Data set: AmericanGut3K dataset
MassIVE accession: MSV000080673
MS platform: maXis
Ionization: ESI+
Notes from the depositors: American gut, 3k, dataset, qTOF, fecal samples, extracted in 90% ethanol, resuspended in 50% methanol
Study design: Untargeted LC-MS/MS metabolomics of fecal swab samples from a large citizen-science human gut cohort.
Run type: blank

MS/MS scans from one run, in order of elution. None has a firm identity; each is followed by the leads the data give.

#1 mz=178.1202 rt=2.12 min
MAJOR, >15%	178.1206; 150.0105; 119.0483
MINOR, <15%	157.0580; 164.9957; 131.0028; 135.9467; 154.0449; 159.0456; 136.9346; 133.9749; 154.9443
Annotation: Ion formula probably C9H17NNaO+. A better scan would help confirm this.

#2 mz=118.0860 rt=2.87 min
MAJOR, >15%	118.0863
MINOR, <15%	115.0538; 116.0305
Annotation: Ion formula C5H12NO2+; adduct and structure open. A better scan would help confirm this.

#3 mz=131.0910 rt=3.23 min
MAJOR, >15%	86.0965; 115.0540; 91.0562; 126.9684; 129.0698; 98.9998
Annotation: No confident formula. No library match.

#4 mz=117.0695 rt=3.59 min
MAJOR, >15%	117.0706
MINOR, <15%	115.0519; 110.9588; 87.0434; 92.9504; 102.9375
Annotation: Ion formula probably C9H9+.

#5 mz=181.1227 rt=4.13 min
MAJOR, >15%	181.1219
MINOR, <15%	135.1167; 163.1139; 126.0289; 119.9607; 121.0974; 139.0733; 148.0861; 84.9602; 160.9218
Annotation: [M+H]+ of C11H16O2; best candidate, uncertain: Dihydroactinidiolide, CC1(C)CCCC2(C)OC(=O)C=C12.

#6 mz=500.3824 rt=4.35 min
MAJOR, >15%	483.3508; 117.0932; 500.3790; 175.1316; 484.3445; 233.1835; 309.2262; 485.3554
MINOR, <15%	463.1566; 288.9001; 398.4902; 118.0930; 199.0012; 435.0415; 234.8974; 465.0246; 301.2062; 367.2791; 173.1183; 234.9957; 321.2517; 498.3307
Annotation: Ion formula probably C24H54NO9+. A better scan would help confirm this. Confidence 0.83.
Assigned peaks: 175.1316: C9H19O3+ | 309.2262: C15H33O6+ | 483.3508: C24H51O9+ (loss of NH3) | 484.3445: C23H50NO9+ (loss of CH4) | 500.3790: precursor

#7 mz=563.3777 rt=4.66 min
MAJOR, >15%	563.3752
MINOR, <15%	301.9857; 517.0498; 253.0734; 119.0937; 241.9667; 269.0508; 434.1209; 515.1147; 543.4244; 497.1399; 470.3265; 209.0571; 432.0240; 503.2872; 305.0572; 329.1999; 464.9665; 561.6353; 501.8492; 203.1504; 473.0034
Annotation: Ion formula probably C27H56NaO10+. This ion alone may not settle the call.

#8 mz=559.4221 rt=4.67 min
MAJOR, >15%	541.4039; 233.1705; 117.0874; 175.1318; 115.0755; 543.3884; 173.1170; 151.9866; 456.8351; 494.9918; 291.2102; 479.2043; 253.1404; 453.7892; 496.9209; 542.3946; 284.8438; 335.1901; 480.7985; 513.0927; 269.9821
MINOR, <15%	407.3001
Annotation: Losses from the precursor: NH3 to 542.3946. Fragments with one fitting formula: 115.0755 C6H11O2+. No confident formula. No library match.

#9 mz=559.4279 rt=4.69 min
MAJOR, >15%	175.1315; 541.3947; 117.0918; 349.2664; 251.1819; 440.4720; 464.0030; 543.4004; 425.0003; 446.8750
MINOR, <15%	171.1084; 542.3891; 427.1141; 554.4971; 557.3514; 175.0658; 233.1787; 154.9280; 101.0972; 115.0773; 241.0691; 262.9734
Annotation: Fragments with one fitting formula: 117.0918 C6H13O2+. No confident formula. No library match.

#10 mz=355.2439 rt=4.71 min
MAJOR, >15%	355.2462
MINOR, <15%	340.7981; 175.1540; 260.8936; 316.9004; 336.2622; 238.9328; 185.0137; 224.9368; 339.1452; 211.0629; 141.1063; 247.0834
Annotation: Ion formula probably C18H36NaO5+. This ion alone may not settle the call.

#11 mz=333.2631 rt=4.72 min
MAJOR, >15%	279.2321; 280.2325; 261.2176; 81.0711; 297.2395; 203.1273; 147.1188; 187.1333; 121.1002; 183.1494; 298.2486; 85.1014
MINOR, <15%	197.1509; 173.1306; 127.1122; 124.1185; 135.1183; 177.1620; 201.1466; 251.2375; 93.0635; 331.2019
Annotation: Ion formula probably C18H37O5+. A better scan would help confirm this.

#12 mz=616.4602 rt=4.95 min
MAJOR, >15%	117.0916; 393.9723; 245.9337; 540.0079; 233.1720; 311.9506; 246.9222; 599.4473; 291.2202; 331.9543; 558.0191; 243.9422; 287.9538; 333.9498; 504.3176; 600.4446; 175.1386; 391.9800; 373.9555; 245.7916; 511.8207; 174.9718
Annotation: Ion formula probably C30H66NO11+. A better scan would help confirm this. Some main peaks are unassigned, so the spectrum may be mixed.

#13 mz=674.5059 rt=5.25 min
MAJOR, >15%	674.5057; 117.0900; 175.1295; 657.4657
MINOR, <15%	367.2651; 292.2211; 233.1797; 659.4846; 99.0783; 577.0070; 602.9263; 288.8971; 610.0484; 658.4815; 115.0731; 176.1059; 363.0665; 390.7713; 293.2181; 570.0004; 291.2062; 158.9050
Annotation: Ion formula C33H72NO12+; adduct and structure open. A better scan would help confirm this.

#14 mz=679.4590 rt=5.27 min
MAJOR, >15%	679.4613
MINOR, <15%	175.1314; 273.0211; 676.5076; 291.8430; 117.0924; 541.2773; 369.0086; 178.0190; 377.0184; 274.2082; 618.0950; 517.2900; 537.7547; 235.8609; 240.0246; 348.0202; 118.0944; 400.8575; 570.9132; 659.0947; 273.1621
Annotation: Ion formula probably C33H68NaO12+. This ion alone may not settle the call.

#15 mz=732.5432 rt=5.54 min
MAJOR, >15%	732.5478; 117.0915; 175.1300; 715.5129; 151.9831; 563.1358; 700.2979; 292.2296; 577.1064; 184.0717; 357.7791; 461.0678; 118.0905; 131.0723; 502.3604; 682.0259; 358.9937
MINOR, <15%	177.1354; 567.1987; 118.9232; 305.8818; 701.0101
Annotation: Losses from the precursor: NH3 to 715.5129. Fragments with one fitting formula: 117.0915 C6H13O2+. No confident formula. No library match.

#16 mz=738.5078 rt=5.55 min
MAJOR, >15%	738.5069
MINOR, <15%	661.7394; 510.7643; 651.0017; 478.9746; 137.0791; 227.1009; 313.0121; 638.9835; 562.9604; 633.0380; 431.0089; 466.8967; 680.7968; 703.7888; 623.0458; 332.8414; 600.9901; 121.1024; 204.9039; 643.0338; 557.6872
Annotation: Ion formula probably C41H73NO8P+. A better scan would help confirm this.

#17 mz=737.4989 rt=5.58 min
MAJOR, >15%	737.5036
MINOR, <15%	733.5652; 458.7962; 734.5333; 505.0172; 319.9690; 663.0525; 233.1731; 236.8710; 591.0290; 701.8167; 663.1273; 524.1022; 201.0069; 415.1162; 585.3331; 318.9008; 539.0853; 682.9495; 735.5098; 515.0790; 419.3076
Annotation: Ion formula C36H74NaO13+; adduct and structure open. This ion alone may not settle the call.

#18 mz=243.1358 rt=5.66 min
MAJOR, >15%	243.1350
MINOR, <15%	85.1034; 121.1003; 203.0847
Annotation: Ion formula probably C14H20NaO2+.

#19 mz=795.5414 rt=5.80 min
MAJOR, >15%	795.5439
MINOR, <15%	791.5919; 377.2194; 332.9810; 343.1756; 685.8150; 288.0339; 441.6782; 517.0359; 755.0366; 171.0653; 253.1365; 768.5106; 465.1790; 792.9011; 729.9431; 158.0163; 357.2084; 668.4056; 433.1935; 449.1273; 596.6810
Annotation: Ion formula probably C39H80NaO14+. This ion alone may not settle the call.

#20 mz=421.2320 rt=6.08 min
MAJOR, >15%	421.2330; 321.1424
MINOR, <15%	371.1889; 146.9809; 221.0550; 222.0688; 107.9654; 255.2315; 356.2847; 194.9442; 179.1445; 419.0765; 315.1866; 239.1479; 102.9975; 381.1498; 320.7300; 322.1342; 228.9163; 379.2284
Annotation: [M+Na]+ of C18H39O7P; best candidate, uncertain: Tri(butoxyethyl)phosphate, CCCCOCCOP(=O)(OCCOCCCC)OCCOCCCC.

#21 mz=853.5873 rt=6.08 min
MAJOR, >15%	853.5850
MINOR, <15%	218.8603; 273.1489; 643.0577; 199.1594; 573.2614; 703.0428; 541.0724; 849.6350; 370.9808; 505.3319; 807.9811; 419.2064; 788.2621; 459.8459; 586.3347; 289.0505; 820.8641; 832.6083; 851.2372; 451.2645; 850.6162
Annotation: Ion formula probably C42H86NaO15+. This ion alone may not settle the call.

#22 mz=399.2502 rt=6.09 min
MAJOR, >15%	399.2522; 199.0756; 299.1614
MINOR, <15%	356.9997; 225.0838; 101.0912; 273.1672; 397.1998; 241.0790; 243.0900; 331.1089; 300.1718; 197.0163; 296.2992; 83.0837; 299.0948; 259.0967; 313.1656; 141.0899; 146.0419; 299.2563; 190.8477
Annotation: Ion formula probably C18H40O7P+.
